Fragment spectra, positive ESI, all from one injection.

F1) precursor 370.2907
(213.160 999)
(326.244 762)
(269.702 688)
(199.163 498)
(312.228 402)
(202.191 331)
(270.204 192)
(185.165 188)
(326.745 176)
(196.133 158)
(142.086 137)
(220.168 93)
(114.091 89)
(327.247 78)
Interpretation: Ion formula probably C21H40NO4+. This scan alone may not settle the call. Much of the strong signal is not assigned to this ion. Retention 326 s.

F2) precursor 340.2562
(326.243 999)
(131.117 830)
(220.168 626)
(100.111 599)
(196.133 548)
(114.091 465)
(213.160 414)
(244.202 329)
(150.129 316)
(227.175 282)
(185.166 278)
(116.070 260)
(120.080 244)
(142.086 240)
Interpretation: Formula candidates: C18H34N3O3+, score 0.28. Small ions: 150.129 C10H16N+, 116.070 C5H10NO2+, 100.111 C6H14N+. Retention 354 s.

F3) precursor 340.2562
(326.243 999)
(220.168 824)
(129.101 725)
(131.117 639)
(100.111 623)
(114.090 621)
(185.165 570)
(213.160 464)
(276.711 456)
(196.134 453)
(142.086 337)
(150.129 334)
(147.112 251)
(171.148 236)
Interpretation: Formula candidates: C18H34N3O3+, score 0.23. Small ions: 100.111 C6H14N+. Retention 364 s.

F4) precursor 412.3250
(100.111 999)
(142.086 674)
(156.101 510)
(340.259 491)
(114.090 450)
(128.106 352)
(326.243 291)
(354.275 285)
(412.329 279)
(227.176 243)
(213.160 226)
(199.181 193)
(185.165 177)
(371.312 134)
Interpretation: Small ions: 100.111 C6H14N+. Retention 385 s.

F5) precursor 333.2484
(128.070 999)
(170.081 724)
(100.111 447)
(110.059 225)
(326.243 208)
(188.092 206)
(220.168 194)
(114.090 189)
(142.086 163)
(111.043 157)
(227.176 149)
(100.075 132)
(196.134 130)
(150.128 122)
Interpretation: Formula candidates: C20H33N2O2+, score 0.13. Small ions: 150.128 C10H16N+, 100.111 C6H14N+. Retention 343 s.

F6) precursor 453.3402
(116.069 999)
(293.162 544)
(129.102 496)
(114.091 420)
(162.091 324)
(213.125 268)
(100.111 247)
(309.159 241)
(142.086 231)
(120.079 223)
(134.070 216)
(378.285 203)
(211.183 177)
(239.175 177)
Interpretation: Small ions: 116.069 C5H10NO2+, 100.111 C6H14N+. Retention 323 s.

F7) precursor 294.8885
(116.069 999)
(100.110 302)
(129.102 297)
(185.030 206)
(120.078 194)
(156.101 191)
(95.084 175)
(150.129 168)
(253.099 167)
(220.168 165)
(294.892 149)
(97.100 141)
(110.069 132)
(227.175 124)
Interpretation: Not annotated. Retention 325 s.

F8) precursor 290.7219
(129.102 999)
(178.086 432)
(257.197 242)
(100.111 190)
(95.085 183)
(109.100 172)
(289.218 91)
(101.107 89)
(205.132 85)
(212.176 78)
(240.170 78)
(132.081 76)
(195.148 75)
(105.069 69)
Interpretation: Unknown. Retention 334 s.

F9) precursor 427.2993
(427.303 999) = C20H39N6O4+ precursor
(99.090 752) = C5H11N2+
(409.292 642) = C20H37N6O3+ loss of H2O
(128.106 376) = C7H14NO+
(100.074 310) = C5H10NO+
(142.097 266)
(367.271 218) = C19H35N4O3+ loss of CH4N2O
(266.107 179)
(212.176 170) = C11H22N3O+
(182.050 165)
(141.112 157) = C6H13N4+
(116.069 144) = C5H10NO2+
(195.149 143) = C11H19N2O+
(410.295 125)
Interpretation: Likely leupeptin, CC(=O)NC(CC(C)C)C(=O)NC(CC(C)C)C(=O)NC(C=O)CCCNC(=N)N or a close isomer (C20H38N6O4, [M+H]+). Class: Carboxylic acids and derivatives. Retention 291 s.
Possible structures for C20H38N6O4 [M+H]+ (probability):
- leupeptin, CC(=O)NC(CC(C)C)C(=O)NC(CC(C)C)C(=O)NC(C=O)CCCNC(=N)N (24%)
- Acetyl-leucyl-isoleucyl-argininal, CCC(C)C(NC(=O)C(CC(C)C)NC(C)=O)C(=O)NC(C=O)CCCNC(=N)N (3%)
- something else (73%)

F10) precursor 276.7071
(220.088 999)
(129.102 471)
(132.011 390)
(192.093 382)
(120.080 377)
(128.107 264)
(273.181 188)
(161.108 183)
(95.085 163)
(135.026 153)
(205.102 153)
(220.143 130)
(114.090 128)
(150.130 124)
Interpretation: Unassigned. Retention 311 s.

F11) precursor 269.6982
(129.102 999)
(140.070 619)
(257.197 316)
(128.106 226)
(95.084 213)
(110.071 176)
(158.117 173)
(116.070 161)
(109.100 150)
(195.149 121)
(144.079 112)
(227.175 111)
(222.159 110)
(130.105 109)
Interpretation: Unknown. Retention 302 s.

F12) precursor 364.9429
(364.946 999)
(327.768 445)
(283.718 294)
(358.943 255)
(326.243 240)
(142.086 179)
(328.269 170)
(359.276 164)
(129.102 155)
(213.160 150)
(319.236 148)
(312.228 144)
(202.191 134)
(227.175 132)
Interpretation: Not annotated. Retention 322 s.

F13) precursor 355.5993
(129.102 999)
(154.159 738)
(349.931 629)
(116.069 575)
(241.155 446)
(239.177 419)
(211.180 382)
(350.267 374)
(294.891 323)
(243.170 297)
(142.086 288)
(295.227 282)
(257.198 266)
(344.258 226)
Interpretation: Small ions: 154.159 C10H20N+, 116.069 C5H10NO2+. Retention 336 s.

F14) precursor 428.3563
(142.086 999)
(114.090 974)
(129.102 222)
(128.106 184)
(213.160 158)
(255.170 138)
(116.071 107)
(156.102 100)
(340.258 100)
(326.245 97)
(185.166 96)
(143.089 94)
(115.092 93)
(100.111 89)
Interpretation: Small ions: 116.071 C5H10NO2+, 100.111 C6H14N+. Retention 352 s.

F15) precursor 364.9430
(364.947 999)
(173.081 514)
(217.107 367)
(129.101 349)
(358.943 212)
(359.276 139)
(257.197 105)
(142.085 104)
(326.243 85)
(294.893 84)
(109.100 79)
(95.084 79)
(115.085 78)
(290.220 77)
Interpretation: Small ions: 115.085 C5H11N2O+. Retention 344 s.

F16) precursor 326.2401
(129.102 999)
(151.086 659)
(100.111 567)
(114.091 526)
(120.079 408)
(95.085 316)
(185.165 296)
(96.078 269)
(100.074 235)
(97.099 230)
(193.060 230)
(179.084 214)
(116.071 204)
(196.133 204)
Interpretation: Formula candidates: C17H32N3O3+, score 0.25. Small ions: 116.071 C5H10NO2+, 100.111 C6H14N+, 97.099 C7H13+. Retention 350 s.

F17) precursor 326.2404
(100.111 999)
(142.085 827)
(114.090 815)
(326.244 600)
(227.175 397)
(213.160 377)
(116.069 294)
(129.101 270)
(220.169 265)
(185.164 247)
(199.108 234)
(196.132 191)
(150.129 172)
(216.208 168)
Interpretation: Formula candidates: C17H32N3O3+, score 0.25. Small ions: 116.069 C5H10NO2+, 100.111 C6H14N+. Retention 335 s.

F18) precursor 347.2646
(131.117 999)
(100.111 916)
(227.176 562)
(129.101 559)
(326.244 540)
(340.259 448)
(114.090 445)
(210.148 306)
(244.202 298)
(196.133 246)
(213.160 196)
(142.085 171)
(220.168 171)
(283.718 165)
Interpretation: Formula candidates: C21H35N2O2+, score 0.20. Small ions: 100.111 C6H14N+. Retention 376 s.

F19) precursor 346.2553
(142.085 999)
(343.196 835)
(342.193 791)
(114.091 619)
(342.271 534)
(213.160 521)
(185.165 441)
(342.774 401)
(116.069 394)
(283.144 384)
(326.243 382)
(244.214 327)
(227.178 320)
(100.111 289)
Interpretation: Small ions: 116.069 C5H10NO2+, 100.111 C6H14N+. Retention 325 s.

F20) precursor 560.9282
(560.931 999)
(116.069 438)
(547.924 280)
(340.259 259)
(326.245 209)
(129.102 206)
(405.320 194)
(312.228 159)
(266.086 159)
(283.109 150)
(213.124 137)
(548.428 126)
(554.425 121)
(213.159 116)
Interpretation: Small ions: 116.069 C5H10NO2+. Retention 368 s.

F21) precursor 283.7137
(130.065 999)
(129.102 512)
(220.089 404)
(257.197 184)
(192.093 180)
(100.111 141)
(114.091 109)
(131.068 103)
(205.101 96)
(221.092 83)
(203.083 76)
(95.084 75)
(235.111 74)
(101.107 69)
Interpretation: Unassigned. Retention 316 s.

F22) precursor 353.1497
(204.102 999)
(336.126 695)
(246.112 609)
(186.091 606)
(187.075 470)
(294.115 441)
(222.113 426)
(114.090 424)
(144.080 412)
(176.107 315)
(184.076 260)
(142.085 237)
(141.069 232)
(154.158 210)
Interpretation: Formula candidates: C17H25N2O4S+, score 0.51. Assuming C17H25N2O4S+: peaks explained: 336.126 C17H22NO4S+, 294.115 C15H20NO3S+, 187.075 C12H11O2+, 184.076 C12H10NO+, 176.107 C11H14NO+, 154.158 C10H20N+, 144.080 C10H10N+, 141.069 C11H9+, 114.090 C6H12NO+. Neutral losses: NH3 to 336.126. Retention 292 s.

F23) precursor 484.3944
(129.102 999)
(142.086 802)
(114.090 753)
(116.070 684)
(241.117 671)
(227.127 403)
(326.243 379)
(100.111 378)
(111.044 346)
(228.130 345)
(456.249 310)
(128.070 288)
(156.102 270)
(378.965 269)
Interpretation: Small ions: 116.070 C5H10NO2+, 100.111 C6H14N+. Retention 377 s.

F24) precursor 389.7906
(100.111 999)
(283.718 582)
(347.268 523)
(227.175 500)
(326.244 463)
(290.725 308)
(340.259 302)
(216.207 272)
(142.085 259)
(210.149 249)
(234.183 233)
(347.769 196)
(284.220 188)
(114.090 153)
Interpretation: Small ions: 100.111 C6H14N+. Retention 378 s.

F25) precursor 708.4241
(213.123 999) = C10H17N2O3+
(496.313 968)
(397.244 664)
(298.176 549)
(708.427 280) = C34H58N7O9+ precursor
(497.317 245)
(197.128 206) = C10H17N2O2+
(116.069 188) = C5H10NO2+
(199.108 186) = C9H15N2O3+
(398.247 168)
(312.191 146)
(296.196 131)
(369.249 123)
(214.126 118)
Interpretation: Likely CC(C)C(NC(=O)C(NC(=O)C1CCCN1C(=O)C(N)C(C)O)C(C)C)C(=O)NC(C(=O)N1CCCC1C(=O)N1CCCC1C(=O)O)C(C)C or a close isomer (C34H57N7O9, [M+H]+). Class: Polypeptides. Retention 294 s.
Possible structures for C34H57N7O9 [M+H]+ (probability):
- CC(C)C(NC(=O)C(NC(=O)C1CCCN1C(=O)C(N)C(C)O)C(C)C)C(=O)NC(C(=O)N1CCCC1C(=O)N1CCCC1C(=O)O)C(C)C (79%)
- something else (21%)

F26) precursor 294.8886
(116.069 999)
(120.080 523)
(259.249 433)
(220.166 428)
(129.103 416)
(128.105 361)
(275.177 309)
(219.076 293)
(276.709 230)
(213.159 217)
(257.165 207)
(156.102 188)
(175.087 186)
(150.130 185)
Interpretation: No annotation. Retention 320 s.

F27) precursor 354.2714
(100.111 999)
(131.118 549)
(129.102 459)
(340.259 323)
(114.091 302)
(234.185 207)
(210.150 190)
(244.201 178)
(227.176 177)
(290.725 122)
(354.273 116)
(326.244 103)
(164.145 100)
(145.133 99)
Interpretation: Formula candidates: C19H36N3O3+, score 0.24. Small ions: 100.111 C6H14N+. Retention 389 s.

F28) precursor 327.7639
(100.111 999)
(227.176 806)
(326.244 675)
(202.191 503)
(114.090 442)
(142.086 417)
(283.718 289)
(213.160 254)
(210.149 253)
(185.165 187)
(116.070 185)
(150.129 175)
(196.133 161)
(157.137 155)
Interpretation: Small ions: 116.070 C5H10NO2+, 100.111 C6H14N+. Retention 315 s.

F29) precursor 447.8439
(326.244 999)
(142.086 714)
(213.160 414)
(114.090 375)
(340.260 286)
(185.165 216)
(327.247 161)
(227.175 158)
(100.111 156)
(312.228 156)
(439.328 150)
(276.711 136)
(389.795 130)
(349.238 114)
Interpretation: Small ions: 100.111 C6H14N+. Retention 383 s.

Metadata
Source: Photorhabdus or Xenorhabdus
Acquired on: impact
Preparation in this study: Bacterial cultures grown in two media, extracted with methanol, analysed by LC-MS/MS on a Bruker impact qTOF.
Method: Bruker impact qTOF LC-MS/MS
Material: bacterial culture extract
Extract: methanol
Dataset: PhotoXeno Thai screen
